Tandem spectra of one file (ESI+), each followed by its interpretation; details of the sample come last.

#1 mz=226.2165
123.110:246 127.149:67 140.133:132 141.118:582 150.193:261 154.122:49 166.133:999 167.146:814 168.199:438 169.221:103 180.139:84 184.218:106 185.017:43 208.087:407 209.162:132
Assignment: Best ion formula, uncertain: C14H28NO+. A better scan would help confirm this. Much of the strong signal is not assigned to this ion. RT = 1455 s

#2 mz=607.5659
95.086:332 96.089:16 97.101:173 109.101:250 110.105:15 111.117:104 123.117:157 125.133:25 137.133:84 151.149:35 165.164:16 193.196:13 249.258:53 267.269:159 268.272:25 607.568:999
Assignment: Assigned ions: 109.101 C8H13+, 97.101 C7H13+, 95.086 C7H11+. Composition C39H75O4+; not identified further. Likely class: Glycerolipids. RT = 1493 s

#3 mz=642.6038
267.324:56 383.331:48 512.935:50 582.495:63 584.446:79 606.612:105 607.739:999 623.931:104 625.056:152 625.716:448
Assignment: Best ion formula, uncertain: C39H80NO5+. RT = 1496 s

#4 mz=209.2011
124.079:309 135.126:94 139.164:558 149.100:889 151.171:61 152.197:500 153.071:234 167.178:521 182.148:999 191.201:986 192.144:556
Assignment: Composition C13H25N2+; not identified further. A better scan would help confirm this. Much of the strong signal is not assigned to this ion. RT = 1476 s

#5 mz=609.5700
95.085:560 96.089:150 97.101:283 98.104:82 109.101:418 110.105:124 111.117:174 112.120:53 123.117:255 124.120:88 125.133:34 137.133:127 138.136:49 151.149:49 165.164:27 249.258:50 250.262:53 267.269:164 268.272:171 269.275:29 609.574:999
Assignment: Ranked ion formulas (unconfirmed): C41H73N2O+ 0.12. Low-mass fragments fit 151.149 C11H19+, 137.133 C10H17+, 125.133 C9H17+, 123.117 C9H15+, 111.117 C8H15+, 109.101 C8H13+, 97.101 C7H13+, 95.085 C7H11+. RT = 1494 s

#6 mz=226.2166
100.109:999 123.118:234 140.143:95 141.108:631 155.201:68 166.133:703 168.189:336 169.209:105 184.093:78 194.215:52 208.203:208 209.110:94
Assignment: Best ion formula, uncertain: C14H28NO+. A better scan would help confirm this. Much of the strong signal is not assigned to this ion. RT = 1546 s

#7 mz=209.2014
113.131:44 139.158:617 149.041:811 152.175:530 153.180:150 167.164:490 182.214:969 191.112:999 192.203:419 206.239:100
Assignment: Composition C13H25N2+; not identified further. A better scan would help confirm this. Much of the strong signal is not assigned to this ion. RT = 1556 s

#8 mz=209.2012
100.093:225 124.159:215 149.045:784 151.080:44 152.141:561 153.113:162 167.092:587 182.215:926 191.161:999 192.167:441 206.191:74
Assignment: Composition C13H25N2+; not identified further. A better scan would help confirm this. Much of the strong signal is not assigned to this ion. RT = 1499 s

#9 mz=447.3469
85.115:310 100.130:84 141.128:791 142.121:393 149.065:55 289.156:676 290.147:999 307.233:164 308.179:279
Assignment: Best ion formula, uncertain: C28H47O4+. Much of the strong signal is not assigned to this ion. RT = 1540 s

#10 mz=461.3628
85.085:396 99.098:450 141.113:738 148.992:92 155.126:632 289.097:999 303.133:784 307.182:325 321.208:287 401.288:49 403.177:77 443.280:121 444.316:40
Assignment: Composition C29H49O4+; not identified further. A better scan would help confirm this. Much of the strong signal is not assigned to this ion. RT = 1515 s

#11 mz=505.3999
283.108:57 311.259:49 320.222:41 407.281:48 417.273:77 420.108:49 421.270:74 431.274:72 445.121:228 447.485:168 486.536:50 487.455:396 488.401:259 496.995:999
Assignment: Best ion formula, uncertain: C30H53N2O4+. A better scan would help confirm this. RT = 1464 s

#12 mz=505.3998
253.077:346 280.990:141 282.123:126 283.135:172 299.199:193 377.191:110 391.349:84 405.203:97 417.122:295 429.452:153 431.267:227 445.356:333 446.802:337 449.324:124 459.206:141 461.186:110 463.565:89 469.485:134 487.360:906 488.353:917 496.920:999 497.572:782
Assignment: Best ion formula, uncertain: C30H53N2O4+. A better scan would help confirm this. RT = 1499 s

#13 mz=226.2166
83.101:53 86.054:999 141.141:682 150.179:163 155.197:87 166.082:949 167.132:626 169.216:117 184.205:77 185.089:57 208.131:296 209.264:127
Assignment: Best ion formula, uncertain: C14H28NO+. A better scan would help confirm this. Much of the strong signal is not assigned to this ion. RT = 1502 s

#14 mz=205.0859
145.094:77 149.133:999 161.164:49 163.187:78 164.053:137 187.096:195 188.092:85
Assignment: Composition C12H13O3+; not identified further. A better scan would help confirm this. Much of the strong signal is not assigned to this ion. RT = 1500 s

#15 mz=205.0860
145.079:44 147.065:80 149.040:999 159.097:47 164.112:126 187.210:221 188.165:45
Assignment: Best ion formula, uncertain: C12H13O3+. RT = 1547 s

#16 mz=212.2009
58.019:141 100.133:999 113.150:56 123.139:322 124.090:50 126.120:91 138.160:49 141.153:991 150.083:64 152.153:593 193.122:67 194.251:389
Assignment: Best ion formula, uncertain: C13H26NO+. Much of the strong signal is not assigned to this ion. RT = 1504 s

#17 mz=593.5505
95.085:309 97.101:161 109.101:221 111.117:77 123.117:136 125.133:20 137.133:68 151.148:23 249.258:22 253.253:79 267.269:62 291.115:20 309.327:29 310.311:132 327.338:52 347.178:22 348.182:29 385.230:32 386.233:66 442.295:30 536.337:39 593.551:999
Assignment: Best ion formula, uncertain: C38H73O4+. RT = 1473 s

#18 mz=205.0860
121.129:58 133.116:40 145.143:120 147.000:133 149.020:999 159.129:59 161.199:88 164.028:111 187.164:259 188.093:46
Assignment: Best ion formula, uncertain: C12H13O3+. Much of the strong signal is not assigned to this ion. RT = 1466 s

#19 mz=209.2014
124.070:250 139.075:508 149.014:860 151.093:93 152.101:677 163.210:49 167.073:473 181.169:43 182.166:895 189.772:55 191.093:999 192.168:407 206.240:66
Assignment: Composition C13H25N2+; not identified further. A better scan would help confirm this. Much of the strong signal is not assigned to this ion. RT = 1532 s

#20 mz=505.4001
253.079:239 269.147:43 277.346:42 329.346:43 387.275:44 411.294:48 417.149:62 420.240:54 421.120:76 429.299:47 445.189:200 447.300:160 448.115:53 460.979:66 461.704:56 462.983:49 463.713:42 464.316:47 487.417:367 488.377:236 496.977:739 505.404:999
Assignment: Best ion formula, uncertain: C30H53N2O4+. A better scan would help confirm this. RT = 1541 s

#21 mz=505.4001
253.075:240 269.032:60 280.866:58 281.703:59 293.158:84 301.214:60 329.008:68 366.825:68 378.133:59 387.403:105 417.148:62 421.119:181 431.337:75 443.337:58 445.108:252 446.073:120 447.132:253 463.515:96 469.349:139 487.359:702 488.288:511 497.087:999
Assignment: Best ion formula, uncertain: C30H53N2O4+. A better scan would help confirm this. RT = 1519 s

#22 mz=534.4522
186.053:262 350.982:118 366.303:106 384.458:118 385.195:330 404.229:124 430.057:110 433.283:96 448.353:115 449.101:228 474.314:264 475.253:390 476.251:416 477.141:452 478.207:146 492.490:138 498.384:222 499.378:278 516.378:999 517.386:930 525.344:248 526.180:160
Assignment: Best ion formula, uncertain: C33H60NO4+. A better scan would help confirm this. RT = 1521 s

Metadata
Mass spectrometer: LTQ Velos ETD
Sample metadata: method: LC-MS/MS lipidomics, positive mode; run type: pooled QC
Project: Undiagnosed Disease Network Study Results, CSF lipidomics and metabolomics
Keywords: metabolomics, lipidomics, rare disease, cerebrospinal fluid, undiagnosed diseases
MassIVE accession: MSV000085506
